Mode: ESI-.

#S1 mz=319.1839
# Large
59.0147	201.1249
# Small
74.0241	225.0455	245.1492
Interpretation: Small ions: 74.0241 C2H4NO2-, 59.0147 C2H3O2-. Eluted at 5.1 min. Energy setting: 30.

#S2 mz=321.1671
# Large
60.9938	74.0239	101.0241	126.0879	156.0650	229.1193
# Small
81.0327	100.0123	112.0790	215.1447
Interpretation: Small ions: 101.0241 C4H5O3-, 74.0239 C2H4NO2-. Possible markers: 74.0239 (glycinate). Formula candidates: C13H25N2O7- (55% of fragment height). Eluted at 5.1 min. Energy setting: 30.

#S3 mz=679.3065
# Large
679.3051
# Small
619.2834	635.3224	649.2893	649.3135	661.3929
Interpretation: Ion formula probably C40H43N2O8-. This scan alone may not settle the call. Eluted at 5.1 min. Energy setting: 30.

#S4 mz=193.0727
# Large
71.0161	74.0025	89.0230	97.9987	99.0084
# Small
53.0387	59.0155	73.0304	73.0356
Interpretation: Ion formula probably C7H13O6-. This scan alone may not settle the call. Much of the strong signal is not assigned to this ion. Eluted at 5.1 min. Energy setting: 30.

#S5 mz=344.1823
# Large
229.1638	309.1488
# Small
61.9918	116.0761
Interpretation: Ion formula C15H26N3O6-; adduct and structure open. This scan alone may not settle the call. Eluted at 5.2 min. Energy setting: 30.

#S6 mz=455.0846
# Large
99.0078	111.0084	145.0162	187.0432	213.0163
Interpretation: Ion formula probably C18H14F7N2O4-. This ion alone may not settle the call. Eluted at 5.0 min. Energy setting: 30.
Assigned peaks: 111.0084 = C5H3O3-; 99.0078 = C4H3O3-

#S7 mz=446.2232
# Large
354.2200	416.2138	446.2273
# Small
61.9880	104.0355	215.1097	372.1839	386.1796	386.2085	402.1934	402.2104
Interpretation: Precursor loses CH2O to 416.2138. Small ions: 104.0355 C3H6NO3-. Eluted at 5.1 min. Energy setting: 30.

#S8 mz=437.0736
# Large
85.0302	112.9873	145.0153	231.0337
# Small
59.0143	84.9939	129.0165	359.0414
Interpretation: Likely formula C18H13F7N2O3 ([M-H]-, ion C18H12F7N2O3-). This scan alone may not settle the call. Eluted at 5.0 min. Energy setting: 30.
Candidates for C18H13F7N2O3 [M-H]-, with the chance of each: 0.39 O=C(NN=Cc1ccc(F)cc1)c1cc(OCC(F)(F)F)ccc1OCC(F)(F)F; 0.61 none of these
Assigned peaks: 359.0414 = C16H6F7N2- (loss of C2H6O3); 145.0153 = C6H2F3N-•; 85.0302 = C4H5O2-; 84.9939 = C3HO3-; 59.0143 = C2H3O2-

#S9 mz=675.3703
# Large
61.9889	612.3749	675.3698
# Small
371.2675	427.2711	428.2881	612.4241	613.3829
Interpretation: Formula candidates: C32H55N2O13- (95% of fragment height). Eluted at 5.0 min. Energy setting: 30.

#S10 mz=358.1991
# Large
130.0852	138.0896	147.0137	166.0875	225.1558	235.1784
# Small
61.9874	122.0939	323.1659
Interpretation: Ion formula C16H28N3O6-; adduct and structure open. This scan alone may not settle the call. Eluted at 5.0 min. Energy setting: 30.

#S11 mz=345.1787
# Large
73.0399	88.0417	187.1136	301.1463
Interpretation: Ion formula probably C14H25N4O6-. This scan alone may not settle the call. Eluted at 5.0 min. Energy setting: 30.

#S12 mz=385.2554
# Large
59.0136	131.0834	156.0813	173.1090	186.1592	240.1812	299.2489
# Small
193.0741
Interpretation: Small ions: 156.0813 C11H10N-, 59.0136 C2H3O2-. Eluted at 5.0 min. Energy setting: 30.

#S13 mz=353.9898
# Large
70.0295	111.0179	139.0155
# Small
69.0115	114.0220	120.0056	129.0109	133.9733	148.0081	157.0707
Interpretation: Formula candidates: C8H10N3O9P2- (91% of fragment height). If right, neutral C8H11N3O9P2, [M-H]-. Under C8H10N3O9P2-: fragment formulas: 139.0155 C5H3N2O3-, 133.9733 C2NO6-, 70.0295 C3H4NO-. Eluted at 5.1 min. Energy setting: 30.

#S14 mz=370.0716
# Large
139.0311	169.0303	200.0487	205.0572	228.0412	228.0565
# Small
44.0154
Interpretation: Formula candidates: C14H16N3O7S- (91% of fragment height). If right, neutral C14H17N3O7S, [M-H]-. Eluted at 5.0 min. Energy setting: 30.

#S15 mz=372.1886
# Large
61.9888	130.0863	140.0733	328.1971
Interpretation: Ion formula probably C15H26N5O6-. This scan alone may not settle the call. The spectrum may be mixed. Eluted at 5.2 min. Energy setting: 30.
Assigned peaks: 328.1971 = C14H26N5O4- (loss of CO2)

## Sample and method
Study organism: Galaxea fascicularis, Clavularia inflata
MS platform: ABI Sciex 6600 TripleTOF
Material: whole coral holobiont
Method: HILIC, negative mode
Treatment: control (27 °C)
Time: 72 h
Run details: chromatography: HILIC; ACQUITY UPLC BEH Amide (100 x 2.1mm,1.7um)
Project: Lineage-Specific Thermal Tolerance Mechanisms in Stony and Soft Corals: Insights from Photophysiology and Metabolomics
